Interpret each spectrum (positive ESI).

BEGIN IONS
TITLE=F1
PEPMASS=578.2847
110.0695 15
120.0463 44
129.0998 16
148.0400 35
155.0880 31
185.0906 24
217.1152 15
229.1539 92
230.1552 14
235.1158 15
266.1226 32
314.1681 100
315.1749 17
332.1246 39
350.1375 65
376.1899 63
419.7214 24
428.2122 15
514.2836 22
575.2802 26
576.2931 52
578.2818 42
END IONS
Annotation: Likely formula C24H43N5O9S ([M+H]+, ion C24H44N5O9S+). Elutes at 126 s.
Peak assignments: 578.2818 = precursor; 514.2836 = C23H40N5O8+ loss of CH4OS; 376.1899 = C16H30N3O5S+; 350.1375 = C13H24N3O6S+; 229.1539 = C11H21N2O3+; 185.0906 = C8H13N2O3+; 155.0880 = C9H15S+; 148.0400 = C8H6NO2+
Chance of each structure for C24H43N5O9S [M+H]+: CC(C)CC(NC(=O)C1CCCN1C(=O)C(CCS(C)=O)NC(=O)C(NC(=O)C(N)C(C)O)C(C)O)C(=O)O (in silico) 0.07; CCC(C)C(NC(=O)C1CCCN1C(=O)C(CCS(C)=O)NC(=O)C(NC(=O)C(N)C(C)O)C(C)O)C(=O)O (in silico) 0.03; not listed 0.90

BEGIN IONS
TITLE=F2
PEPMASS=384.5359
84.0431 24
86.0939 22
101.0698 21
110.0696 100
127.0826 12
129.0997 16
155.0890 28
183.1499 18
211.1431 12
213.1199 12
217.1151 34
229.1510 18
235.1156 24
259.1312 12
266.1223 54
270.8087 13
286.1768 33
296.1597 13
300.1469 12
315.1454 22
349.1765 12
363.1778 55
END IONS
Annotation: Small ions: 101.0698 C4H9N2O+. Elutes at 126 s.

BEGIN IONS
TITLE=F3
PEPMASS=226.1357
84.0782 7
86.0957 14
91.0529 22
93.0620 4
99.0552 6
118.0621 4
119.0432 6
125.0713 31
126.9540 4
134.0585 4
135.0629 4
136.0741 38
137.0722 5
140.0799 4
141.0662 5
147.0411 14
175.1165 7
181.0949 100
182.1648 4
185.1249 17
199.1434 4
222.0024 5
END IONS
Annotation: Small ions: 86.0957 C5H12N+. Elutes at 126 s.

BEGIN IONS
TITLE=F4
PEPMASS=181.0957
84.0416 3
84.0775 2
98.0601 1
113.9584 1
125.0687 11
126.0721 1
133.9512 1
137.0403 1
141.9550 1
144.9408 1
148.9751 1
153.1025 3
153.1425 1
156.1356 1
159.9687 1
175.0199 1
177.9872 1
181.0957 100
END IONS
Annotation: The ion is C9H13N2O2+. A better scan would help confirm this. Elutes at 127 s.

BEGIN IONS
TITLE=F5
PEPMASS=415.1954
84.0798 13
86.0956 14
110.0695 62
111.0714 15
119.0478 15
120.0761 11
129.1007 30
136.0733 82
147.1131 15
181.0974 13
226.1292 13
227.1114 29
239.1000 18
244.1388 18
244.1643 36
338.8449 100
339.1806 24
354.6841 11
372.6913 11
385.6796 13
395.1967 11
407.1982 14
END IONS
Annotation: Likely formula C21H26N4O5 ([M+H]+, ion C21H27N4O5+). A better scan would help confirm this. Elutes at 129 s.
Peak assignments: 339.1806 = C19H23N4O2+ loss of C2H4O3; 244.1643 = C11H22N3O3+; 227.1114 = C9H15N4O3+; 226.1292 = C11H18N2O3+•; 181.0974 = C9H13N2O2+; 147.1131 = C6H15N2O2+; 129.1007 = C6H13N2O+; 86.0956 = C5H12N+; 84.0798 = C5H10N+

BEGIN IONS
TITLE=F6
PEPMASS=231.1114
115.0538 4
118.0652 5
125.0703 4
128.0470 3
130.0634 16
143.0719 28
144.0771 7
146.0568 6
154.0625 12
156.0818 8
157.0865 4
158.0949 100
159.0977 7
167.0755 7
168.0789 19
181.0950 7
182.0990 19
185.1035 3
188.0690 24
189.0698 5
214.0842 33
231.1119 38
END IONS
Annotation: [M+H]+ of C13H14N2O2, probably Tetrahydroharman-3-carboxylic acid, CC1NC(C(=O)O)Cc2c1[nH]c1ccccc21. Likely class: Harmala alkaloids. Elutes at 130 s.
Peak assignments: 231.1119 = precursor; 214.0842 = C13H12NO2+ loss of NH3; 188.0690 = C11H10NO2+ loss of C2H5N; 158.0949 = C11H12N+ loss of C2H3NO2; 143.0719 = C10H9N+•; 118.0652 = C8H8N+; 115.0538 = C9H7+
Chance of each structure for C13H14N2O2 [M+H]+: Tetrahydroharman-3-carboxylic acid, CC1NC(C(=O)O)Cc2c1[nH]c1ccccc21 0.72; not listed 0.28

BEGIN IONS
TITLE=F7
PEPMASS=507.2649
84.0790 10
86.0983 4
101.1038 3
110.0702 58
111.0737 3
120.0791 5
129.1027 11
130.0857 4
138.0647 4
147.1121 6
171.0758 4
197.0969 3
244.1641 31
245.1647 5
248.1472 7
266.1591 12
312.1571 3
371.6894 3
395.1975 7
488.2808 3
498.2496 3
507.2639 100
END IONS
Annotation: Small ions: 147.1121 C6H15N2O2+, 129.1027 C6H13N2O+. Elutes at 130 s.

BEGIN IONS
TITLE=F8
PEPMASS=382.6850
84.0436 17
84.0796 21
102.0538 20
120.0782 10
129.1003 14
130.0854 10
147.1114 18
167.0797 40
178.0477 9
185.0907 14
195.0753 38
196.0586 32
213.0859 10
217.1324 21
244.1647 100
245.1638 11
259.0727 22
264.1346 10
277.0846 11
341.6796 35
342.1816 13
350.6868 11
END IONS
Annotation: Small ions: 147.1114 C6H15N2O2+, 102.0538 C4H8NO2+, 84.0796 C5H10N+. Elutes at 131 s.

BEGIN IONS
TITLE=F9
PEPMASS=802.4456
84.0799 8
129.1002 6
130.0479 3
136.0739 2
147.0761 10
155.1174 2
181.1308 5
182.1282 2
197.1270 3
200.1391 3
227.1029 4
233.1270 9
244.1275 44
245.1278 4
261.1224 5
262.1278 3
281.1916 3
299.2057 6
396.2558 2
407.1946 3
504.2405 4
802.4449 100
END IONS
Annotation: [M+H]+ of C38H59N9O10; a weak lead is CC(NC(=O)C(N)CCCCN)C(=O)NC(C(=O)N1CCCC1C(=O)NC(Cc1ccc(O)cc1)C(=O)N1CCCC1C(=O)NC(CCC(N)=O)C(=O)O)C(C)C or something close to it. Elutes at 131 s.
Peak assignments: 802.4449 = precursor; 299.2057 = C14H27N4O3+; 281.1916 = C9H25N6O4+; 261.1224 = C14H17N2O3+; 245.1278 = C14H17N2O2+; 233.1270 = C13H17N2O2+; 200.1391 = C9H18N3O2+; 197.1270 = C10H17N2O2+; 182.1282 = C9H16N3O+; 181.1308 = C8H15N5+•; 155.1174 = C8H15N2O+; 147.0761 = C5H11N2O3+; 84.0799 = C5H10N+
Chance of each structure for C38H59N9O10 [M+H]+: CC(NC(=O)C(N)CCCCN)C(=O)NC(C(=O)N1CCCC1C(=O)NC(Cc1ccc(O)cc1)C(=O)N1CCCC1C(=O)NC(CCC(N)=O)C(=O)O)C(C)C 0.55; not listed 0.45

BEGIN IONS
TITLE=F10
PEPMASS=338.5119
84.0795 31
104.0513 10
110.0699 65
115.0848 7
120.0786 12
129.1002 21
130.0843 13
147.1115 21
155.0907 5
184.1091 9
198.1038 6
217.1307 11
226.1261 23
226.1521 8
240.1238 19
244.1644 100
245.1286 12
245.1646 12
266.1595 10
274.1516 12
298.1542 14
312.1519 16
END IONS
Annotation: Small ions: 84.0795 C5H10N+. Elutes at 131 s.

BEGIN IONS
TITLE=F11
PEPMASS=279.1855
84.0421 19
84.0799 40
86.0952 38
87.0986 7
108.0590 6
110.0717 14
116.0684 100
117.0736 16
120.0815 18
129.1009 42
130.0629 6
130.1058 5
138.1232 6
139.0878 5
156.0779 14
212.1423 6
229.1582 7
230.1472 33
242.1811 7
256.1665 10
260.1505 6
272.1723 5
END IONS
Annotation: Best ion formula, uncertain: C19H23N2+. A better scan would help confirm this. Much of the strong signal is not assigned to this ion. Elutes at 132 s.

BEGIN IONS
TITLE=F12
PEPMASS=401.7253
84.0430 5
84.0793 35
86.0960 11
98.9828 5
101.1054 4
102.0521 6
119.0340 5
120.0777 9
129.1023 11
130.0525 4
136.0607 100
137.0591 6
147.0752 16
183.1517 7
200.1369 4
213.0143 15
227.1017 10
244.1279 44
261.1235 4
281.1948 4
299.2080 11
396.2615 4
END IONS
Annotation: Small ions: 147.0752 C5H11N2O3+, 86.0960 C5H12N+, 84.0793 C5H10N+. Elutes at 132 s.

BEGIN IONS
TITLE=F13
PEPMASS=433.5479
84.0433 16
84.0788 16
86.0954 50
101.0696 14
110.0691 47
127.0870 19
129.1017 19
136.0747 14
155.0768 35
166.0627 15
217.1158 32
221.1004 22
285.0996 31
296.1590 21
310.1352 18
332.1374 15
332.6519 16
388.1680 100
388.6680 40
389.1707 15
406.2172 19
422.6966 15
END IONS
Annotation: Small ions: 127.0870 C6H11N2O+, 101.0696 C4H9N2O+, 86.0954 C5H12N+. Elutes at 133 s.

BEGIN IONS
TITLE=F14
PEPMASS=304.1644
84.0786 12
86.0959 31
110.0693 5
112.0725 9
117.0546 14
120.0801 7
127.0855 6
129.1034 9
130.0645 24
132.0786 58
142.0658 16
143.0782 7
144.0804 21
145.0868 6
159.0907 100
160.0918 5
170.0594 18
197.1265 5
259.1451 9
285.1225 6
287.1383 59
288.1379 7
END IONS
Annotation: [M+H]+ of C16H21N3O3; a weak lead is tryptophylvaline, CC(C)C(NC(=O)C(N)Cc1c[nH]c2ccccc12)C(=O)O or something close to it. Likely class: Carboxylic acids and derivatives. Elutes at 133 s.
Peak assignments: 287.1383 = C16H19N2O3+ loss of NH3; 259.1451 = C15H19N2O2+ loss of CH3NO; 197.1265 = C10H17N2O2+; 170.0594 = C11H8NO+; 159.0907 = C10H11N2+; 144.0804 = C10H10N+; 142.0658 = C10H8N+; 130.0645 = C9H8N+; 127.0855 = C6H11N2O+; 117.0546 = C5H9O3+; 86.0959 = C5H12N+
Chance of each structure for C16H21N3O3 [M+H]+: tryptophylvaline, CC(C)C(NC(=O)C(N)Cc1c[nH]c2ccccc12)C(=O)O 0.53; Val-trp, CC(C)C(N)C(=O)NC(Cc1c[nH]c2ccccc12)C(=O)O 0.11; not listed 0.36

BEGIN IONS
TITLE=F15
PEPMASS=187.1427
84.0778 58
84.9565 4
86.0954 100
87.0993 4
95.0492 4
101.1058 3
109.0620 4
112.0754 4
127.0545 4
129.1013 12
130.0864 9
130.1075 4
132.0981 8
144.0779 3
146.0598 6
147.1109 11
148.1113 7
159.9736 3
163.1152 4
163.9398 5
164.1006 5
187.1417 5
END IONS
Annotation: Likely formula C9H18N2O2 ([M+H]+, ion C9H19N2O2+). A better scan would help confirm this. Elutes at 133 s.
Peak assignments: 187.1417 = precursor; 130.0864 = C6H12NO2+ loss of C3H7N; 129.1013 = C6H13N2O+ loss of C3H6O; 86.0954 = C5H12N+

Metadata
Species named by the depositors: Homo sapiens
Mass spectrometer: maXis
Method: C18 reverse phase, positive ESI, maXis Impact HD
Medium: reinforced clostridial medium
Setting: anaerobic
Material: culture supernatant
Extract: SPE, 100% methanol elution
Project: HMP cultures full set
MassIVE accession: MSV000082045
